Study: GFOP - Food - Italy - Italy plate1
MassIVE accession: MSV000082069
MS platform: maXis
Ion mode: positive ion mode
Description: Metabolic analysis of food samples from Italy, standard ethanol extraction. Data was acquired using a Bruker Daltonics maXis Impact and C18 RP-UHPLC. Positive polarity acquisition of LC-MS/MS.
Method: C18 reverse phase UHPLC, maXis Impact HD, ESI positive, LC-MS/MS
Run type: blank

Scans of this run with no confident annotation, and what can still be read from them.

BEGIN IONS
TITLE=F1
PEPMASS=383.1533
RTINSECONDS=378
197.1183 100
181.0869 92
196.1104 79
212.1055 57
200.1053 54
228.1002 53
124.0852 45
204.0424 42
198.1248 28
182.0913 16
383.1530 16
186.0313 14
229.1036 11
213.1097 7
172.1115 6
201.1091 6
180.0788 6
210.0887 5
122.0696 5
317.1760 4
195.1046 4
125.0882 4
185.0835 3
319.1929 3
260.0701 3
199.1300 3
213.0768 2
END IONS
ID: Tentative composition C20H23N4O2S+.
Fragment ions: 122.0696 C6H8N3+ | 124.0852 C6H10N3+ | 172.1115 C12H14N+ | 198.1248 C14H16N+ | 200.1053 C13H14NO+ | 210.0887 C14H12NO+ | 212.1055 C14H14NO+ | 228.1002 C14H14NO2+ | 317.1760 C20H21N4+ (H2O2S lost) | 383.1530 C20H23N4O2S+ (precursor)

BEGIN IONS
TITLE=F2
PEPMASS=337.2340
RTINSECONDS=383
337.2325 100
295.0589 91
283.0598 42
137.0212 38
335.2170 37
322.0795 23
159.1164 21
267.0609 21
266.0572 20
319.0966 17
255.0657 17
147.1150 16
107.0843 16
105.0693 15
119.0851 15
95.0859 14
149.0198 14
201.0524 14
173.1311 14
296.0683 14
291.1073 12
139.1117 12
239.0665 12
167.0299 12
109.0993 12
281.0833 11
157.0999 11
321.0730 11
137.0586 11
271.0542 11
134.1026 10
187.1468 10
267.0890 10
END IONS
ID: Tentative composition C20H33O4+. A better scan would help confirm this.

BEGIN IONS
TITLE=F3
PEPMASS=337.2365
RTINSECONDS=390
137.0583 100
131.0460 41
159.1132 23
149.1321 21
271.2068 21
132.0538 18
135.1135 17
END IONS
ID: Tentative composition C20H33O4+.
Structure candidates for C20H32O4 [M+H]+, most likely first: decyl 3-(4-hydroxy-3-methoxyphenyl)propanoate, CCCCCCCCCCOC(=O)CCc1ccc(O)c(OC)c1 16% | 4-hydroxy-1-(4-hydroxy-3-methoxyphenyl)tridecan-3-one, CCCCCCCCCC(O)C(=O)CCc1ccc(O)c(OC)c1 4% | none of these 80%
Fragment ions: 137.0583 C8H9O2+ | 149.1321 C11H17+

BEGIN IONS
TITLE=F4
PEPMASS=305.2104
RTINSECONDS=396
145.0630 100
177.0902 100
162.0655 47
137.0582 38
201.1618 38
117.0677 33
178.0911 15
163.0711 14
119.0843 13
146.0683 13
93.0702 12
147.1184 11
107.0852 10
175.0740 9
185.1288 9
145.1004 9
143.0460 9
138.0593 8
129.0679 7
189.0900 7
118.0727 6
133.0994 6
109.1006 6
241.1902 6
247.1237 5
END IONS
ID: Likely 8-Gingerol, CCCCCCCC(O)CC(=O)CCc1ccc(O)c(OC)c1 (C19H30O4, [M+H-H2O]+).
Structure candidates for C19H30O4 [M+H-H2O]+, most likely first: 8-Gingerol, CCCCCCCC(O)CC(=O)CCc1ccc(O)c(OC)c1 71% | none of these 29%
Fragment ions: 93.0702 C7H9+ | 107.0852 C8H11+ | 109.1006 C8H13+ | 117.0677 C9H9+ | 119.0843 C9H11+ | 129.0679 C10H9+ | 133.0994 C10H13+ | 137.0582 C8H9O2+ | 143.0460 C10H7O+ | 145.0630 C10H9O+ | 145.1004 C11H13+ | 175.0740 C11H11O2+ | 177.0902 C11H13O2+ | 185.1288 C14H17+ | 189.0900 C12H13O2+ | 201.1618 C15H21+ | 241.1902 C18H25+ (CH2O2 + H2O lost)

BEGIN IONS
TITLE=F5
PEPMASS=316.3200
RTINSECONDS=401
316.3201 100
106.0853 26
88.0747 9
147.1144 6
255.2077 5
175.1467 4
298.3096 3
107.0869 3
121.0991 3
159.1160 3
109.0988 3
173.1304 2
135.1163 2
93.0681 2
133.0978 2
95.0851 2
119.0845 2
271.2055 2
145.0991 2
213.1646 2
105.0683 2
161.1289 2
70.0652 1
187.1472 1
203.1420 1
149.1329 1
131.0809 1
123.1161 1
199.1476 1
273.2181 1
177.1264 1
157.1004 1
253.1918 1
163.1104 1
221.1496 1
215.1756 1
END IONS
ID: Tentative composition C19H42NO2+.
Structure candidates, most likely first: FA 19:0, CCCCCCCCCCCCCCCCCCC(=O)O as [M+NH4]+ 30% | Methyl stearate, CCCCCCCCCCCCCCCCCC(=O)OC as [M+NH4]+ 4% | 2-[2-hydroxyethyl(pentadecyl)amino]ethanol, CCCCCCCCCCCCCCCN(CCO)CCO as [M+H]+ 3% | none of these 63%
Fragment ions: 70.0652 C4H8N+ | 88.0747 C4H10NO+ | 93.0681 C7H9+ | 95.0851 C7H11+ | 106.0853 C4H12NO2+ | 109.0988 C8H13+ | 121.0991 C9H13+ | 123.1161 C9H15+ | 135.1163 C10H15+ | 298.3096 C19H40NO+ (H2O lost) | 316.3201 C19H42NO2+ (precursor)

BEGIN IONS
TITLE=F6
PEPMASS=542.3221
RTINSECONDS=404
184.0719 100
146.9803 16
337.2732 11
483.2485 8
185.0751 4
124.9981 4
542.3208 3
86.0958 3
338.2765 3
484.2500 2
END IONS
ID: Tentative composition C26H50NNaO7P+.
Fragment ions: 146.9803 C2H5NaO4P+ | 483.2485 C23H41NaO7P+ (C3H9N lost) | 542.3208 C26H50NNaO7P+ (precursor)

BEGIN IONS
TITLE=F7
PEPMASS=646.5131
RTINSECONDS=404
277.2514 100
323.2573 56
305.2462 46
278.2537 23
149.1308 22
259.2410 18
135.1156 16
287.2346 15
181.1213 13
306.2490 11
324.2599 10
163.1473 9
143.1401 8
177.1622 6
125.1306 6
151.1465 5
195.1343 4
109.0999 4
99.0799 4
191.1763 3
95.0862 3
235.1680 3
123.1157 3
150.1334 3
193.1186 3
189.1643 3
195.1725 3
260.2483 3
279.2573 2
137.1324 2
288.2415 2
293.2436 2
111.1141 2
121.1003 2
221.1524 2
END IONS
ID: Fragments with one fitting formula: 163.1473 C12H19+, 125.1306 C9H17+.

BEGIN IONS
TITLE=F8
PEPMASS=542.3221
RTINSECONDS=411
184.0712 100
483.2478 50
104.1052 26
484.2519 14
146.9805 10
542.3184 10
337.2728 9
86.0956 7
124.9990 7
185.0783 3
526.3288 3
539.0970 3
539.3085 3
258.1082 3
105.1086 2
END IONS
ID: Tentative composition C26H50NNaO7P+. Likely class: Glycerophospholipids.
Fragment ions: 86.0956 C5H12N+ | 104.1052 C5H14NO+ | 146.9805 C2H5NaO4P+ | 337.2728 C21H37O3+ | 483.2478 C23H41NaO7P+ (C3H9N lost) | 542.3184 C26H50NNaO7P+ (precursor)

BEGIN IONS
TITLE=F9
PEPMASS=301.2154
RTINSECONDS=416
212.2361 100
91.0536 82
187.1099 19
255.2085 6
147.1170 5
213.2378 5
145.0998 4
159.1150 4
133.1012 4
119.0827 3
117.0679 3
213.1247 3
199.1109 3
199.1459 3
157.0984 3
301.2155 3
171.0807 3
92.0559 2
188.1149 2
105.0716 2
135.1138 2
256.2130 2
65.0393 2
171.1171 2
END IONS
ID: The ion is C20H29O2+.
Fragment ions: 91.0536 C7H7+ | 145.0998 C11H13+ | 147.1170 C11H15+ | 187.1099 C13H15O+ | 255.2085 C19H27+ (CH2O2 lost) | 301.2155 C20H29O2+ (precursor)

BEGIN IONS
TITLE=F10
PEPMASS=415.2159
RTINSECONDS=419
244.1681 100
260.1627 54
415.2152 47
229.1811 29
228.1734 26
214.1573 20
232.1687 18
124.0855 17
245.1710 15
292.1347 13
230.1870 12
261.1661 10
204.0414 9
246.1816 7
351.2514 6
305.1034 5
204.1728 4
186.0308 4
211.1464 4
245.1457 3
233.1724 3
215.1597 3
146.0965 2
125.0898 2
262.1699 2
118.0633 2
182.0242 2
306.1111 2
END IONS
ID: Tentative composition C22H31N4O2S+.
Fragment ions: 124.0855 C6H10N3+ | 204.1728 C14H22N+ | 214.1573 C15H20N+ | 246.1816 C16H24NO+ | 292.1347 C16H22NO2S+ | 305.1034 C14H17N4O2S+ | 351.2514 C22H31N4+ (O2S lost) | 415.2152 C22H31N4O2S+ (precursor)

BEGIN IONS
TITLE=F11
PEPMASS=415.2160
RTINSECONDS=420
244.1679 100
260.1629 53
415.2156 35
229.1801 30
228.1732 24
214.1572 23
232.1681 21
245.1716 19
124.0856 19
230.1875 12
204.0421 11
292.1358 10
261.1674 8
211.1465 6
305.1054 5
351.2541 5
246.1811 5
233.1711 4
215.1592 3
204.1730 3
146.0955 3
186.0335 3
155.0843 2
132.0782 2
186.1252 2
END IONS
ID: Tentative composition C22H31N4O2S+.
Fragment ions: 124.0856 C6H10N3+ | 211.1465 C16H19+ | 214.1572 C15H20N+ | 228.1732 C16H22N+ | 230.1875 C16H24N+ | 232.1681 C15H22NO+ | 244.1679 C16H22NO+ | 246.1811 C16H24NO+ | 292.1358 C16H22NO2S+ | 351.2541 C22H31N4+ (O2S lost) | 415.2156 C22H31N4O2S+ (precursor)

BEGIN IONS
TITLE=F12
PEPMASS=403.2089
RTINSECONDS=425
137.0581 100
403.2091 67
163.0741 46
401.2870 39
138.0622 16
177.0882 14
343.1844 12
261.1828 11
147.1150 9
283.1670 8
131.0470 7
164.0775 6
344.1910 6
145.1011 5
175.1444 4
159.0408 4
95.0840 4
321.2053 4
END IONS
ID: Likely Diacetoxy-6-gingerdiol, CCCCCC(CC(CCc1ccc(O)c(OC)c1)OC(C)=O)OC(C)=O or a close isomer (C21H32O6, [M+Na]+).
Structure candidates for C21H32O6 [M+Na]+, most likely first: Diacetoxy-6-gingerdiol, CCCCCC(CC(CCc1ccc(O)c(OC)c1)OC(C)=O)OC(C)=O 75% | none of these 25%
Fragment ions: 137.0581 C8H9O2+ | 145.1011 C11H13+ | 147.1150 C11H15+ | 163.0741 C10H11O2+ | 321.2053 C19H29O4+ (C2H3NaO2 lost) | 343.1844 C19H28NaO4+ (C2H4O2 lost) | 403.2091 C21H32NaO6+ (precursor)

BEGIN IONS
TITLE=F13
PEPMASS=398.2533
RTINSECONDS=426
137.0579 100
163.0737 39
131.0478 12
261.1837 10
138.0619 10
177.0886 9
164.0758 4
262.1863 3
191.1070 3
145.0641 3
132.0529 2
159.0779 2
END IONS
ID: Tentatively Diacetoxy-6-gingerdiol, CCCCCC(CC(CCc1ccc(O)c(OC)c1)OC(C)=O)OC(C)=O or a related isomer (C21H32O6, [M+NH4]+).
Structure candidates for C21H32O6 [M+NH4]+, most likely first: Diacetoxy-6-gingerdiol, CCCCCC(CC(CCc1ccc(O)c(OC)c1)OC(C)=O)OC(C)=O 65% | none of these 35%
Fragment ions: 131.0478 C9H7O+ | 137.0579 C8H9O2+ | 163.0737 C10H11O2+ | 177.0886 C11H13O2+ | 261.1837 C17H25O2+

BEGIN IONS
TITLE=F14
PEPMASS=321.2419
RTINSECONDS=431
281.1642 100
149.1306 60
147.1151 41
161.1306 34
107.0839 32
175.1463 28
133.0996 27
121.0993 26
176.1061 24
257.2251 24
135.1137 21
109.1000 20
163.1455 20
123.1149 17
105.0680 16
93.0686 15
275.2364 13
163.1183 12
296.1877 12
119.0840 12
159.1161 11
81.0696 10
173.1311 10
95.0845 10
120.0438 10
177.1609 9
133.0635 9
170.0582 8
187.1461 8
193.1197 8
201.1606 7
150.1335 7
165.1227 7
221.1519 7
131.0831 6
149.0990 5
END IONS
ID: The ion is C20H33O3+.
Fragment ions: 81.0696 C6H9+ | 93.0686 C7H9+ | 95.0845 C7H11+ | 105.0680 C8H9+ | 107.0839 C8H11+ | 109.1000 C8H13+ | 119.0840 C9H11+ | 121.0993 C9H13+ | 123.1149 C9H15+ | 131.0831 C10H11+ | 133.0635 C9H9O+ | 133.0996 C10H13+ | 147.1151 C11H15+ | 149.1306 C11H17+ | 159.1161 C12H15+ | 161.1306 C12H17+ | 163.1455 C12H19+ | 173.1311 C13H17+ | 175.1463 C13H19+ | 177.1609 C13H21+ | 187.1461 C14H19+ | 193.1197 C12H17O2+ | 201.1606 C15H21+ | 221.1519 C14H21O2+ | 257.2251 C19H29+ (CH2O2 + H2O lost) | 275.2364 C19H31O+ (CH2O2 lost)

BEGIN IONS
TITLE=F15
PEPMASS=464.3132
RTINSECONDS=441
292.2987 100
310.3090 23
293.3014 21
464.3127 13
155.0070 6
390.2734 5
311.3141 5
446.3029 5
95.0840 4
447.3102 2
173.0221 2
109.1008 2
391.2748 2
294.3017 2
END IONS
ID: Tentative composition C23H47NO6P+. A better scan would help confirm this.
Fragment ions: 292.2987 C20H38N+ | 310.3090 C20H40NO+ | 390.2734 C20H41NO4P+ (C3H6O2 lost) | 446.3029 C23H45NO5P+ (H2O lost) | 464.3127 C23H47NO6P+ (precursor)
